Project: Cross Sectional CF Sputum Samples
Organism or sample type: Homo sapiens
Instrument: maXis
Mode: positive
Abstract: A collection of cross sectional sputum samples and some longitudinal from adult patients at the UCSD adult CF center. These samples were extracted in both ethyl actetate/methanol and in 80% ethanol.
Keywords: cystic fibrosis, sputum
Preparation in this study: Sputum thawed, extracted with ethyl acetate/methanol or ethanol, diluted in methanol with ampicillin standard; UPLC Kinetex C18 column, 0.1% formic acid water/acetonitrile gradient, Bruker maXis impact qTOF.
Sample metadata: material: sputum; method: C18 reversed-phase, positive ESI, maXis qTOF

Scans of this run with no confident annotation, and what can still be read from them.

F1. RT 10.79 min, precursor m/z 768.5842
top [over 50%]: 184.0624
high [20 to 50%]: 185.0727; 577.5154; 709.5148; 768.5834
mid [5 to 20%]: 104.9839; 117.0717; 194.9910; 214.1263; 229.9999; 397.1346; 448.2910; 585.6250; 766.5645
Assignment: Ion formula probably C44H83NO7P+. A better scan would help confirm this. Much of the strong signal is not assigned to this ion.

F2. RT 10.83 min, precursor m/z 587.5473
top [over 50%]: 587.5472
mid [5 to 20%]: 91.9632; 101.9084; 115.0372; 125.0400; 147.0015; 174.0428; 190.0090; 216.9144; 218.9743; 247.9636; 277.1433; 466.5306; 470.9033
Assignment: Ion formula probably C36H72N2NaO2+. Another ion of the same compound would help confirm this.

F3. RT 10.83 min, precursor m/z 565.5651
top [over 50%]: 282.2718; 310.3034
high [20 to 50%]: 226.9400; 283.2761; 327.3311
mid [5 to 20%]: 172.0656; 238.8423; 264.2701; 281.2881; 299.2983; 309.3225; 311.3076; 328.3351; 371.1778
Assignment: Ion formula probably C36H73N2O2+. A better scan would help confirm this. Much of the strong signal is not assigned to this ion.

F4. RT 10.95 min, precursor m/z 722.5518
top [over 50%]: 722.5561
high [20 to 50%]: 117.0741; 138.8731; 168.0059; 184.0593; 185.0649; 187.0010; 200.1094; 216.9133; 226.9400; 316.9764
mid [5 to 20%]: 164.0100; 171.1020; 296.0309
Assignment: Ion formula probably C40H77NNaO8+. Another ion of the same compound would help confirm this. Much of the strong signal is not assigned to this ion.

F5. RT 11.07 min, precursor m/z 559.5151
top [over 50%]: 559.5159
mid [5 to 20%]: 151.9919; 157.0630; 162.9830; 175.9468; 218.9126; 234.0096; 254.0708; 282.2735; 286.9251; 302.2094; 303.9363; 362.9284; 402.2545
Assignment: Ion formula probably C34H68N2NaO2+. Another ion of the same compound would help confirm this.

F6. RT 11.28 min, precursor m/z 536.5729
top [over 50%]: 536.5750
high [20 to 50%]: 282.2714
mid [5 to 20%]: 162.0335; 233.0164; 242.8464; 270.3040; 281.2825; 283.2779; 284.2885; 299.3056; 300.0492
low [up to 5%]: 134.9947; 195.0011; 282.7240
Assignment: Ion formula probably C36H74NO+. A better scan would help confirm this.

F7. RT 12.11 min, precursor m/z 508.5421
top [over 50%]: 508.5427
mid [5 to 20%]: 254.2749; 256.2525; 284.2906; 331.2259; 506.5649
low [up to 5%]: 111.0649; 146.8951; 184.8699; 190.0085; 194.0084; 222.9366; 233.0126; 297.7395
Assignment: Ion formula probably C34H70NO+. A better scan would help confirm this.

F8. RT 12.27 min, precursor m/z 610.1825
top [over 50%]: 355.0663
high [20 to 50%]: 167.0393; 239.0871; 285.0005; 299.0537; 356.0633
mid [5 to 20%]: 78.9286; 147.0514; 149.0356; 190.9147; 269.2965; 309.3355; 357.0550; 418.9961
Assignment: Reads as siloxane background ion. A better scan would help confirm this. (p = 0.93)

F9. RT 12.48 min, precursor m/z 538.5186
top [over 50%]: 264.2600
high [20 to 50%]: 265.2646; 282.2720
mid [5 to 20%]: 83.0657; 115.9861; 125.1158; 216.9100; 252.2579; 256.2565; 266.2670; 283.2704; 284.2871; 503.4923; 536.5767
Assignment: Ion formula C34H68NO3+; adduct and structure open. A better scan would help confirm this. Much of the strong signal is not assigned to this ion.

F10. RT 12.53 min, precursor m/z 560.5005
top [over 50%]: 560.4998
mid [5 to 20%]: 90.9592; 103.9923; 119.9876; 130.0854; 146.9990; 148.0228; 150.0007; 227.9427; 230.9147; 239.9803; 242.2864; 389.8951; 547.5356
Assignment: Ion formula C34H67NNaO3+; adduct and structure open. Another ion of the same compound would help confirm this.

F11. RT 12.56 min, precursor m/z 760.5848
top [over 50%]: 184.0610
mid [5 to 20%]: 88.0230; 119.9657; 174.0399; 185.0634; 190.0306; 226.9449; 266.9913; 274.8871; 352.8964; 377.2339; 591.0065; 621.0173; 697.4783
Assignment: Tentatively the lipid PC 34:1 (C42H83NO8P, [M]+). (p = 0.55).
Fragment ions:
m/z 174.0399 C6H8NO5+
m/z 377.2339 C22H33O5+

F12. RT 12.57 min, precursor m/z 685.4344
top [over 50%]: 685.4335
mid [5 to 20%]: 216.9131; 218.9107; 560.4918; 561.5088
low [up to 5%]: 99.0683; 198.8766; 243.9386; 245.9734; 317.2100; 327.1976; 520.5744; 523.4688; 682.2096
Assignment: Ion formula C42H63NaO4P+; adduct and structure open. Another ion of the same compound would help confirm this.

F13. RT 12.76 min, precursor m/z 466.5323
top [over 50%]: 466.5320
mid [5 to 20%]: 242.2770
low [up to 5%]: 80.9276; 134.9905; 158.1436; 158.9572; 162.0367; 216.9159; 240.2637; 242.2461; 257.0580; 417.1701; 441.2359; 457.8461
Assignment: Ion formula probably C32H68N+. A better scan would help confirm this.

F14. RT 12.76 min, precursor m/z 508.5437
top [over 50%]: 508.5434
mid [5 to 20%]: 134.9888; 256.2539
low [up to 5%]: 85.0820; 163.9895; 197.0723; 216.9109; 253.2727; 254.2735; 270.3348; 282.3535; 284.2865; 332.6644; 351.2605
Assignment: Ion formula probably C34H70NO+. A better scan would help confirm this.

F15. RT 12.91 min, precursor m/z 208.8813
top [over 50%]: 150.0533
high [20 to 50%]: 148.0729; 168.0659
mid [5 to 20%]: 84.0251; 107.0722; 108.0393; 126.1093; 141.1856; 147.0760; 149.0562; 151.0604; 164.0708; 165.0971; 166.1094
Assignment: Not annotated.

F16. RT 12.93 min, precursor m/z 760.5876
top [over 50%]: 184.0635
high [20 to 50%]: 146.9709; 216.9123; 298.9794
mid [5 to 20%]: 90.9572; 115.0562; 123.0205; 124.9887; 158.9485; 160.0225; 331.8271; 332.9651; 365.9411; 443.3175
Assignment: Ion formula C42H83NO8P+; adduct and structure open. A better scan would help confirm this.

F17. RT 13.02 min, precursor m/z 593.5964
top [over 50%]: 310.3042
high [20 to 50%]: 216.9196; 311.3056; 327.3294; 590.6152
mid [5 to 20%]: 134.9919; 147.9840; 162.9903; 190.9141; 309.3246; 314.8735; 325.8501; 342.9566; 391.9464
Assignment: Ion formula probably C38H77N2O2+. A better scan would help confirm this. Much of the strong signal is not assigned to this ion.

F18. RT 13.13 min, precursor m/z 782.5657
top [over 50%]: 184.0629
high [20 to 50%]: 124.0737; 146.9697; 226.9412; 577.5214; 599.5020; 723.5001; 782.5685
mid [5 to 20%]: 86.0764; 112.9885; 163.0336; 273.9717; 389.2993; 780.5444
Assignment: Tentatively the lipid PC O-34:2;O (C42H82NO8P, [M+Na]+).

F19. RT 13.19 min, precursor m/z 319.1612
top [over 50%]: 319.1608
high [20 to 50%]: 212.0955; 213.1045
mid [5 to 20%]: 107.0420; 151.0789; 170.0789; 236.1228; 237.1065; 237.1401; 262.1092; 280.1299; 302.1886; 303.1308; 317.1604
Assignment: Unknown.

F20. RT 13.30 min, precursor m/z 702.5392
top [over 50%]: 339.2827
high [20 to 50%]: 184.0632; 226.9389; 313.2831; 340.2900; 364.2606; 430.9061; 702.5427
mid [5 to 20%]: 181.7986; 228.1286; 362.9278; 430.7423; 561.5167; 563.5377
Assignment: Ion formula C39H77NO7P+; adduct and structure open. A better scan would help confirm this.

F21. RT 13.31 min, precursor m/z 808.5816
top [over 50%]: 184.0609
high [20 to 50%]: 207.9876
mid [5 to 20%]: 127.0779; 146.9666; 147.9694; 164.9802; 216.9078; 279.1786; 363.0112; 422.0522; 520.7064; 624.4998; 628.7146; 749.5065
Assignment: Tentatively the lipid PC O-36:3;O (C44H84NO8P, [M+Na]+). (p = 0.58).
Fragment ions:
m/z 749.5065 C41H75NaO8P+
